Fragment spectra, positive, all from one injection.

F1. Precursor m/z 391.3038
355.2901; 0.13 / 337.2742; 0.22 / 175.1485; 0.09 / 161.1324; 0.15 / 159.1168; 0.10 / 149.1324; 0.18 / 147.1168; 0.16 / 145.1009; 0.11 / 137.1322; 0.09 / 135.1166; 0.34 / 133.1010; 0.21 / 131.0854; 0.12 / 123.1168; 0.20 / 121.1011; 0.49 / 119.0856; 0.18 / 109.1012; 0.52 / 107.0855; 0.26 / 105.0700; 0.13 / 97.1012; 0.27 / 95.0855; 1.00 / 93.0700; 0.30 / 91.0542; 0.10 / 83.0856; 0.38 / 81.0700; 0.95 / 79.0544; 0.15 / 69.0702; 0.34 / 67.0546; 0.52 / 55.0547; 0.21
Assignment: Ion formula probably C24H40NO3+. The selected precursor is its M+1 isotope peak. Retention time: 301 s.

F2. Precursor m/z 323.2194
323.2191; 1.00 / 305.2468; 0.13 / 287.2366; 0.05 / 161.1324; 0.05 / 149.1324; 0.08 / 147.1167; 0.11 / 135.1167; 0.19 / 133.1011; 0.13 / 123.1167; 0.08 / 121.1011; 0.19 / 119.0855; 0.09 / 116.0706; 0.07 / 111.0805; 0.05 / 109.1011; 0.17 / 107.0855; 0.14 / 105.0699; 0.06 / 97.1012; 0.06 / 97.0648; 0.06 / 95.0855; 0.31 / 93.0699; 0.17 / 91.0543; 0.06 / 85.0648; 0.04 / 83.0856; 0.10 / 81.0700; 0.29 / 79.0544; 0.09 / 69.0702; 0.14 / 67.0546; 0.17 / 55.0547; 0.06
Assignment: Low-mass fragments fit 123.1167 C9H15+, 119.0855 C9H11+, 116.0706 C5H10NO2+, 111.0805 C7H11O+, 109.1011 C8H13+, 107.0855 C8H11+, 105.0699 C8H9+, 97.1012 C7H13+, 97.0648 C6H9O+, 95.0855 C7H11+, 93.0699 C7H9+, 91.0543 C7H7+, 85.0648 C5H9O+, 83.0856 C6H11+, 81.0700 C6H9+, 79.0544 C6H7+, 69.0702 C5H9+, 67.0546 C5H7+. Retention time: 302 s.

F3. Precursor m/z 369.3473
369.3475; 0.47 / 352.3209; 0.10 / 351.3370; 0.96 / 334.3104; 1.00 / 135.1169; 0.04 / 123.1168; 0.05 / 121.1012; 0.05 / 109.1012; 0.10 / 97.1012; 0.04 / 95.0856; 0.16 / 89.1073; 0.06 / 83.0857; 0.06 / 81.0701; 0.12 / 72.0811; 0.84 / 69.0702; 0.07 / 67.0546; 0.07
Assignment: Tentatively the lipid FA 18:1;O amide of putrescine (C22H44N2O2, [M+H]+). Retention time: 303 s.
Peaks:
- 67.0546 C5H7+
- 69.0702 C5H9+
- 72.0811 C4H10N+
- 81.0701 C6H9+
- 83.0857 C6H11+
- 89.1073 C4H13N2+
- 95.0856 C7H11+
- 97.1012 C7H13+
- 109.1012 C8H13+
- 123.1168 C9H15+
- 334.3104 C22H40NO+
- 351.3370 C22H43N2O+
- 352.3209 C22H42NO2+
- 369.3475 precursor

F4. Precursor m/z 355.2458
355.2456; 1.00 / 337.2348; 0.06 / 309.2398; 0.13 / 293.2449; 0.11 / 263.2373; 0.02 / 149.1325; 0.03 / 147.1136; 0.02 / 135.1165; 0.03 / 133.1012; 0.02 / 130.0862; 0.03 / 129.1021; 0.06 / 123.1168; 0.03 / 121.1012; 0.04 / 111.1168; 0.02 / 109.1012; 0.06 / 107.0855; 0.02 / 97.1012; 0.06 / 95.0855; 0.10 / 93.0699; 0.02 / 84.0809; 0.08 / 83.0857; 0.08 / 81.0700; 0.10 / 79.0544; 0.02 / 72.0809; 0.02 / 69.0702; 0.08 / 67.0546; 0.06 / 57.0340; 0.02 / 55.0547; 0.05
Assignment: Candidate ion formulas, none certain: C16H31N6O3+ 0.63. If right, neutral C16H30N6O3, [M+H]+. Assuming C16H31N6O3+: assigned ions: 337.2348 C16H29N6O2+, 309.2398 C15H29N6O+, 293.2449 C15H29N6+, 149.1325 C11H17+, 147.1136 C6H15N2O2+, 133.1012 C10H13+, 130.0862 C6H12NO2+, 129.1021 C6H13N2O+, 123.1168 C9H15+, 111.1168 C8H15+, 109.1012 C8H13+, 107.0855 C8H11+, 97.1012 C7H13+, 95.0855 C7H11+, 93.0699 C7H9+, 84.0809 C5H10N+, 83.0857 C6H11+, 81.0700 C6H9+, 79.0544 C6H7+, 72.0809 C4H10N+, 69.0702 C5H9+, 67.0546 C5H7+, 57.0340 C3H5O+, 55.0547 C4H7+. Mass differences fit H2O to 337.2348, CH2O2 to 309.2398. Retention time: 304 s.

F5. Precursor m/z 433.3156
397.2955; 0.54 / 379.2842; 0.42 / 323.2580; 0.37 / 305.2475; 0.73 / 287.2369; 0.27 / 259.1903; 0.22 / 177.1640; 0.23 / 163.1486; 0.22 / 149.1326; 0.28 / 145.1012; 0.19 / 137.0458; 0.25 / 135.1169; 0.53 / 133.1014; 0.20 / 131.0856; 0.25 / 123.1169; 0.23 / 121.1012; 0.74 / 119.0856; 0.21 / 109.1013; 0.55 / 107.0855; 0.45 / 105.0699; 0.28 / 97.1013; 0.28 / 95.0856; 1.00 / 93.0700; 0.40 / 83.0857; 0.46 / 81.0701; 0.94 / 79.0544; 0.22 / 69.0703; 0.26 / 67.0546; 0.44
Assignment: Ion C23H45O7+, likely [M+H]+ of C23H44O7; structure open. Likely class: Fatty Acyls. Retention time: 305 s.
Peaks:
- 67.0546 C5H7+
- 69.0703 C5H9+
- 79.0544 C6H7+
- 81.0701 C6H9+
- 83.0857 C6H11+
- 93.0700 C7H9+
- 95.0856 C7H11+
- 97.1013 C7H13+
- 105.0699 C8H9+
- 107.0855 C8H11+
- 109.1013 C8H13+
- 119.0856 C9H11+
- 123.1169 C9H15+
- 131.0856 C10H11+
- 133.1014 C10H13+
- 145.1012 C11H13+
- 149.1326 C11H17+
- 163.1486 C12H19+
- 177.1640 C13H21+
- 259.1903 C14H27O4+
- 287.2369 C20H31O+
- 305.2475 C20H33O2+
- 323.2580 C20H35O3+
- 379.2842 C23H39O4+
- 397.2955 C23H41O5+

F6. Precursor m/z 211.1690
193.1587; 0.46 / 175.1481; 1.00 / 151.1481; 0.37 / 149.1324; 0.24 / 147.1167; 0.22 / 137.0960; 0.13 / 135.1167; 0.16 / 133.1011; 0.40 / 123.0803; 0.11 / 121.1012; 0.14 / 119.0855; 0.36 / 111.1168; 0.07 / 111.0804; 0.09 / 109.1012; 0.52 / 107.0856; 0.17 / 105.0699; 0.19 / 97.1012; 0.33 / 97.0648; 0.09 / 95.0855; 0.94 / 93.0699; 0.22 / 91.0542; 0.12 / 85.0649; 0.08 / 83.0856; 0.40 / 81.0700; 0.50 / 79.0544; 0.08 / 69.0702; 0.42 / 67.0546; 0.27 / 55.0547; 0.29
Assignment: Likely the lipid FA 13:1;O (C13H24O3, [M+H-H2O]+). Retention time: 307 s.
Peaks:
- 55.0547 C4H7+
- 67.0546 C5H7+
- 69.0702 C5H9+
- 79.0544 C6H7+
- 81.0700 C6H9+
- 83.0856 C6H11+
- 85.0649 C5H9O+
- 91.0542 C7H7+
- 93.0699 C7H9+
- 95.0855 C7H11+
- 97.0648 C6H9O+
- 97.1012 C7H13+
- 105.0699 C8H9+
- 107.0856 C8H11+
- 109.1012 C8H13+
- 111.0804 C7H11O+
- 111.1168 C8H15+
- 123.0803 C8H11O+
- 133.1011 C10H13+
- 137.0960 C9H13O+
- 147.1167 C11H15+
- 149.1324 C11H17+
- 151.1481 C11H19+
- 175.1481 C13H19+
- 193.1587 C13H21O+

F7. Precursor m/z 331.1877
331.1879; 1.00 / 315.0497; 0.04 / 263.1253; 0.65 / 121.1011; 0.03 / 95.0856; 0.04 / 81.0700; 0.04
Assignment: Ion formula probably C18H28NaO4+. Retention time: 309 s.
Peaks:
- 81.0700 C6H9+
- 95.0856 C7H11+
- 263.1253 C13H20NaO4+
- 331.1879 precursor

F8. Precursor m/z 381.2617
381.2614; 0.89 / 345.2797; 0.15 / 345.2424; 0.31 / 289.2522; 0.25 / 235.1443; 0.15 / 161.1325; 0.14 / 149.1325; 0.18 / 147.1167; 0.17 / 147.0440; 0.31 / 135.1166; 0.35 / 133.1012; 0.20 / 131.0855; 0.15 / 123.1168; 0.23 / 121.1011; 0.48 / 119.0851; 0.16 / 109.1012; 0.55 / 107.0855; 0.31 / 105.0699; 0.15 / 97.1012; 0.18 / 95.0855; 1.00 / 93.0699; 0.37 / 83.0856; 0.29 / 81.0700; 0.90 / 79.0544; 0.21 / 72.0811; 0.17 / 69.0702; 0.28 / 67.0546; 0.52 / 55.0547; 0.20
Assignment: Ion C20H38NaO5+, likely [M+Na]+ of C20H38O5; structure open. Another ion of the same compound would help confirm this. Retention time: 311 s.
Peaks:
- 55.0547 C4H7+
- 67.0546 C5H7+
- 69.0702 C5H9+
- 79.0544 C6H7+
- 81.0700 C6H9+
- 83.0856 C6H11+
- 93.0699 C7H9+
- 95.0855 C7H11+
- 97.1012 C7H13+
- 105.0699 C8H9+
- 107.0855 C8H11+
- 109.1012 C8H13+
- 119.0851 C9H11+
- 123.1168 C9H15+
- 131.0855 C10H11+
- 133.1012 C10H13+
- 147.1167 C11H15+
- 149.1325 C11H17+
- 161.1325 C12H17+
- 289.2522 C20H33O+
- 381.2614 precursor

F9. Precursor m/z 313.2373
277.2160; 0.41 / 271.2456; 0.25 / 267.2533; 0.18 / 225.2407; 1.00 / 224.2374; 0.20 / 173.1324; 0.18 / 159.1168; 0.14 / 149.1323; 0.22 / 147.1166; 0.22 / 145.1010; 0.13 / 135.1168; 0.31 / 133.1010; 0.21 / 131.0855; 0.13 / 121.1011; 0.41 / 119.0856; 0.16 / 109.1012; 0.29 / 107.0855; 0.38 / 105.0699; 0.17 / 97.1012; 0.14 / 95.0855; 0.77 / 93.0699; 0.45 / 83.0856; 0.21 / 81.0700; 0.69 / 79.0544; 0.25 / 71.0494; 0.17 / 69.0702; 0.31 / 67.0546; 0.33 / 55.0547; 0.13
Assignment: Ion formula C18H33O4+; adduct and structure open. Retention time: 311 s.
Peaks:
- 55.0547 C4H7+
- 67.0546 C5H7+
- 69.0702 C5H9+
- 71.0494 C4H7O+
- 79.0544 C6H7+
- 81.0700 C6H9+
- 83.0856 C6H11+
- 93.0699 C7H9+
- 95.0855 C7H11+
- 97.1012 C7H13+
- 105.0699 C8H9+
- 107.0855 C8H11+
- 109.1012 C8H13+
- 119.0856 C9H11+
- 131.0855 C10H11+
- 133.1010 C10H13+
- 145.1010 C11H13+
- 147.1166 C11H15+
- 149.1323 C11H17+
- 159.1168 C12H15+
- 277.2160 C18H29O2+

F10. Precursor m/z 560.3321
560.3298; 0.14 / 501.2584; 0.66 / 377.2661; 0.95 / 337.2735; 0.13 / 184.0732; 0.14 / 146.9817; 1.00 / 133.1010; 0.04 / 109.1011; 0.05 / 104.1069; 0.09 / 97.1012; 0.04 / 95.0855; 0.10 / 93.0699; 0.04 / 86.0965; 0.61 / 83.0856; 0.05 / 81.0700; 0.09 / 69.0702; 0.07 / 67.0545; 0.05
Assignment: Ion C26H52NNaO8P+, likely [M+Na]+ of C26H52NO8P; structure open. Likely class: Glycerophospholipids. Retention time: 312 s.
Peaks:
- 67.0545 C5H7+
- 69.0702 C5H9+
- 81.0700 C6H9+
- 83.0856 C6H11+
- 86.0965 C5H12N+
- 93.0699 C7H9+
- 95.0855 C7H11+
- 97.1012 C7H13+
- 104.1069 C5H14NO+
- 109.1011 C8H13+
- 133.1010 C10H13+
- 146.9817 C2H5NaO4P+
- 337.2735 C21H37O3+
- 377.2661 C21H38NaO4+
- 501.2584 C23H43NaO8P+
- 560.3298 precursor

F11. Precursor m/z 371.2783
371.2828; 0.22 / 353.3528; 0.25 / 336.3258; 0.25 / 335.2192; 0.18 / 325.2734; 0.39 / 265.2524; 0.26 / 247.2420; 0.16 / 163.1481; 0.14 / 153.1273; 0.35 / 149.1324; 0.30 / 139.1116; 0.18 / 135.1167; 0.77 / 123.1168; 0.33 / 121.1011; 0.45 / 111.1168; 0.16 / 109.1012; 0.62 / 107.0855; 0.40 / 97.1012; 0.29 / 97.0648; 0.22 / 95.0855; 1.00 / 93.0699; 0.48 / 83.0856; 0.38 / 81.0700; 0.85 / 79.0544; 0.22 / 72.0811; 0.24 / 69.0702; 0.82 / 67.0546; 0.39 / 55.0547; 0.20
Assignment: Ion formula probably C21H39O5+. Retention time: 314 s.
Peaks:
- 55.0547 C4H7+
- 67.0546 C5H7+
- 69.0702 C5H9+
- 79.0544 C6H7+
- 81.0700 C6H9+
- 83.0856 C6H11+
- 93.0699 C7H9+
- 95.0855 C7H11+
- 97.0648 C6H9O+
- 97.1012 C7H13+
- 107.0855 C8H11+
- 109.1012 C8H13+
- 111.1168 C8H15+
- 123.1168 C9H15+
- 139.1116 C9H15O+
- 149.1324 C11H17+
- 153.1273 C10H17O+
- 163.1481 C12H19+
- 247.2420 C18H31+
- 265.2524 C18H33O+
- 325.2734 C20H37O3+
- 371.2828 precursor

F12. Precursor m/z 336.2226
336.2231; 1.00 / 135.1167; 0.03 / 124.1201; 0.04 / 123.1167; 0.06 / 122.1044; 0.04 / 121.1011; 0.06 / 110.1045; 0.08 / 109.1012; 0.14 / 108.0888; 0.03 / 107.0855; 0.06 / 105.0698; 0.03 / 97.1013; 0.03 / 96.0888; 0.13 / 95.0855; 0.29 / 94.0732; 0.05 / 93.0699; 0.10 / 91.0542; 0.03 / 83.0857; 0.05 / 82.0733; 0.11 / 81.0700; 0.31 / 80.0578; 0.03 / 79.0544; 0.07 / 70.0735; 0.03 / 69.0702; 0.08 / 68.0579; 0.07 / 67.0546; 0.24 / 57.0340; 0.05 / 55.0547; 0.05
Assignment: Ion formula probably C18H32NaO4+. The selected precursor is its M+1 isotope peak. Retention time: 315 s.

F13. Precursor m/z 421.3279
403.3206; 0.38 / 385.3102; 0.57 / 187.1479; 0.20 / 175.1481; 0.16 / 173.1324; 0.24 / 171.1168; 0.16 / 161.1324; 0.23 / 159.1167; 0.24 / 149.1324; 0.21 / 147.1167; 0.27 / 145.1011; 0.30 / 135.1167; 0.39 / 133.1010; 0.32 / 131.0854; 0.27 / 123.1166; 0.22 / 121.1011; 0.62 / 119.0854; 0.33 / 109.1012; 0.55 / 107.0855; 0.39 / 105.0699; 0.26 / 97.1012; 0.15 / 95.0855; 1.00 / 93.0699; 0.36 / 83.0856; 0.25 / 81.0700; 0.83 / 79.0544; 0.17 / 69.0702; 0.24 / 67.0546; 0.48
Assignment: Low-mass fragments fit 173.1324 C13H17+, 171.1168 C13H15+, 161.1324 C12H17+, 159.1167 C12H15+, 149.1324 C11H17+, 147.1167 C11H15+, 145.1011 C11H13+, 133.1010 C10H13+, 131.0854 C10H11+, 123.1166 C9H15+, 119.0854 C9H11+, 109.1012 C8H13+, 107.0855 C8H11+, 105.0699 C8H9+, 97.1012 C7H13+, 95.0855 C7H11+, 93.0699 C7H9+, 83.0856 C6H11+, 81.0700 C6H9+, 79.0544 C6H7+, 69.0702 C5H9+, 67.0546 C5H7+. Retention time: 315 s.

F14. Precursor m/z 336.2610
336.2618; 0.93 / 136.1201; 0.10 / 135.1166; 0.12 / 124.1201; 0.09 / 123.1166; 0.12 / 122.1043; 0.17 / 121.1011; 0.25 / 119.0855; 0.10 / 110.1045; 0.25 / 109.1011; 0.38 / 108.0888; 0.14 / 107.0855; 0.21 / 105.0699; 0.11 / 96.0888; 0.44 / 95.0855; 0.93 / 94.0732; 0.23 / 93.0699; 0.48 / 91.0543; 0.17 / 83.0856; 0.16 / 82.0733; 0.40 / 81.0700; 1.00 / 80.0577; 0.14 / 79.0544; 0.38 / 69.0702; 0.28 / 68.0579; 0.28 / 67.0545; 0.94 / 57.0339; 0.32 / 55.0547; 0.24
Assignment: Tentatively the lipid MG 18:3 (C21H36O4, [M+H-H2O]+). The selected precursor is its M+1 isotope peak. Retention time: 316 s.

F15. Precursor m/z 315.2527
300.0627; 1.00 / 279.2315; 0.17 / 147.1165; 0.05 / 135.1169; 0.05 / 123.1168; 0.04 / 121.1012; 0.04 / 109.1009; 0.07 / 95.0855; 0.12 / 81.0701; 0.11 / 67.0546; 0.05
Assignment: Ion C18H35O4+, likely [M+H]+ of C18H34O4; structure open. Retention time: 317 s.

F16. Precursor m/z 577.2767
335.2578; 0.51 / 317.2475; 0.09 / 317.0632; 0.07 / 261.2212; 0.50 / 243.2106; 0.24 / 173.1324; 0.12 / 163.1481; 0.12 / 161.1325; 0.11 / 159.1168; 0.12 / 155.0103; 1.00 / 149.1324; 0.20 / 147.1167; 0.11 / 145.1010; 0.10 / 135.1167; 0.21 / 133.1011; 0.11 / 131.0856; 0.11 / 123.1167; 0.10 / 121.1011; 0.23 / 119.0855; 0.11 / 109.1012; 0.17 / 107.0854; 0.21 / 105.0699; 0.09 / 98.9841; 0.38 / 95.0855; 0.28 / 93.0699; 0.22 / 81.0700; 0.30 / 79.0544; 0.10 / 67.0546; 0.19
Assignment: Ion formula probably C27H46O11P+. Retention time: 319 s.
Peaks:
- 67.0546 C5H7+
- 79.0544 C6H7+
- 81.0700 C6H9+
- 93.0699 C7H9+
- 95.0855 C7H11+
- 98.9841 H4O4P+
- 105.0699 C8H9+
- 107.0854 C8H11+
- 109.1012 C8H13+
- 119.0855 C9H11+
- 123.1167 C9H15+
- 131.0856 C10H11+
- 133.1011 C10H13+
- 145.1010 C11H13+
- 147.1167 C11H15+
- 149.1324 C11H17+
- 155.0103 C3H8O5P+
- 159.1168 C12H15+
- 161.1325 C12H17+
- 163.1481 C12H19+
- 173.1324 C13H17+
- 243.2106 C18H27+
- 261.2212 C18H29O+
- 317.0632 C9H18O10P+
- 317.2475 C21H33O2+
- 335.2578 C21H35O3+

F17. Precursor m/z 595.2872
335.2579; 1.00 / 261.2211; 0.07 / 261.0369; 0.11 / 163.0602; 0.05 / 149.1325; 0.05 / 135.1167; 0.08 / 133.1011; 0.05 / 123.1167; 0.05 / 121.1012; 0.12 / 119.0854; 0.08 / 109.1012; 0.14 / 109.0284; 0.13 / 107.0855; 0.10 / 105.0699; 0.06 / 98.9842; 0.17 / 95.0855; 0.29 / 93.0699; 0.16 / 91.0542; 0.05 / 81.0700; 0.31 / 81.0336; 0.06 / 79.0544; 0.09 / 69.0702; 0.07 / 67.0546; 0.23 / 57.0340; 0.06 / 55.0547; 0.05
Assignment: Likely the lipid LPI 18:3 (C27H47O12P, [M+H]+). Retention time: 319 s.
Peaks:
- 55.0547 C4H7+
- 57.0340 C3H5O+
- 67.0546 C5H7+
- 69.0702 C5H9+
- 79.0544 C6H7+
- 81.0336 C5H5O+
- 81.0700 C6H9+
- 91.0542 C7H7+
- 93.0699 C7H9+
- 95.0855 C7H11+
- 98.9842 H4O4P+
- 105.0699 C8H9+
- 107.0855 C8H11+
- 109.0284 C6H5O2+
- 109.1012 C8H13+
- 119.0854 C9H11+
- 123.1167 C9H15+
- 133.1011 C10H13+
- 149.1325 C11H17+
- 163.0602 C6H11O5+
- 261.0369 C6H14O9P+
- 261.2211 C18H29O+
- 335.2579 C21H35O3+

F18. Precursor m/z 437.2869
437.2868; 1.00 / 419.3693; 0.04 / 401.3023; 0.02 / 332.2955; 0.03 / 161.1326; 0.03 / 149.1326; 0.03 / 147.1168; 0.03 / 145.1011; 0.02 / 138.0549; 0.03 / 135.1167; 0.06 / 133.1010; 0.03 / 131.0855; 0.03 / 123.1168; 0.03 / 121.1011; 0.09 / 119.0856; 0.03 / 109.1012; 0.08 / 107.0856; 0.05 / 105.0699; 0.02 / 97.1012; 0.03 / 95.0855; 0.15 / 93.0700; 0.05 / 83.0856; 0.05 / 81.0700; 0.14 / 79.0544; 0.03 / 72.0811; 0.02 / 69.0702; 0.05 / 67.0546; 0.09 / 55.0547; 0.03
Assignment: Ion formula probably C23H42NaO6+. Another ion of the same compound would help confirm this. Retention time: 320 s.
Peaks:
- 55.0547 C4H7+
- 67.0546 C5H7+
- 69.0702 C5H9+
- 79.0544 C6H7+
- 81.0700 C6H9+
- 83.0856 C6H11+
- 93.0700 C7H9+
- 95.0855 C7H11+
- 97.1012 C7H13+
- 105.0699 C8H9+
- 107.0856 C8H11+
- 109.1012 C8H13+
- 119.0856 C9H11+
- 123.1168 C9H15+
- 131.0855 C10H11+
- 133.1010 C10H13+
- 145.1011 C11H13+
- 147.1168 C11H15+
- 149.1326 C11H17+
- 161.1326 C12H17+
- 437.2868 precursor

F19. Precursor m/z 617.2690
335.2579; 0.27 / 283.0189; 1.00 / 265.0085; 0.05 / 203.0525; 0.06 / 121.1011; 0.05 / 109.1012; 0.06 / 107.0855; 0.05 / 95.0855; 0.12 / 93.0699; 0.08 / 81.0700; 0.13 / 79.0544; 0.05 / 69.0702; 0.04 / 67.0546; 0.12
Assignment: Tentatively the lipid LPI 18:3 (C27H47O12P, [M+Na]+). Retention time: 321 s.
Peaks:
- 67.0546 C5H7+
- 69.0702 C5H9+
- 79.0544 C6H7+
- 81.0700 C6H9+
- 93.0699 C7H9+
- 95.0855 C7H11+
- 107.0855 C8H11+
- 109.1012 C8H13+
- 203.0525 C6H12NaO6+
- 265.0085 C6H11NaO8P+
- 283.0189 C6H13NaO9P+
- 335.2579 C21H35O3+

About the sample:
Source given for the study: environmental samples
Mass spectrometer: Q Exactive
Method: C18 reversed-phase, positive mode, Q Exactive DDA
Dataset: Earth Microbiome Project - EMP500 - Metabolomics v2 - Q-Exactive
